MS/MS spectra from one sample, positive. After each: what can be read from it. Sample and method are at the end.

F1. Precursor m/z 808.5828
strong (>30%): 808.5829 [precursor] 146.9817 [C2H5NaO4P+] 749.5115 [C41H75NaO8P+] 625.5141 750.5156 [C41H76NaO8P+•]
medium (5-30%): 603.5340 626.5204 604.5368 164.9931 [C2H7NaO5P+] 805.5919
Call: C44H84NNaO8P+; most likely C44H84NO8P as [M+Na]+. No structure assigned. Likely class: Glycerophospholipids. RT = 686 s

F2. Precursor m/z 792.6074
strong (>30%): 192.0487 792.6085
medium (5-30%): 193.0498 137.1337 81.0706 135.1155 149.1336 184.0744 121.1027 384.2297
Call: Formula: undetermined. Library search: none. RT = 735 s

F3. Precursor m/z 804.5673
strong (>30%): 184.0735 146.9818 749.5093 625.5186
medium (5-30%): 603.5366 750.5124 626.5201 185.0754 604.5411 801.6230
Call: Formula: undetermined. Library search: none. RT = 622 s

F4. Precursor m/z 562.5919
strong (>30%): 562.5923 [precursor]
medium (5-30%): 310.3100 [C20H40NO+] 548.5427 282.2788 [C18H36NO+]
weak (<5%): 560.5211 560.3955 311.3190 559.5134 282.3135 520.5803 [C36H74N+]
Call: Ion formula probably C38H76NO+. RT = 704 s

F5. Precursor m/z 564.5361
strong (>30%): 546.5247 [C36H68NO2+] 284.2944 [C18H38NO+] 547.5282 266.2860
medium (5-30%): 302.3034 310.3116 [C20H40NO+] 282.2794 [C18H36NO+] 561.3249 522.5623 548.5283
Call: A weak lead: Cer 36:2;O2, C36H69NO3, [M+H]+. This scan alone may not settle the call. RT = 672 s

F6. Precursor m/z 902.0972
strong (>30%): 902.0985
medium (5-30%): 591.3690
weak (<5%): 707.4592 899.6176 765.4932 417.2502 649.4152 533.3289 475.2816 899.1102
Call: Formula: undetermined. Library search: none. RT = 668 s

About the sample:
Source given for the study: food metagenome
Instrument: maXis
Preparation in this study: Standard ethanol extraction; C18 reversed-phase UHPLC; Bruker maXis Impact QTOF, positive polarity LC-MS/MS.
Sample: extract: ethanol; method: C18 RP-UHPLC, positive mode, maXis Impact
Title: GFOP - Food - Plate11 grain nut
Tags: Global FoodOmics, GFOP, food, grain, nut, metabolome
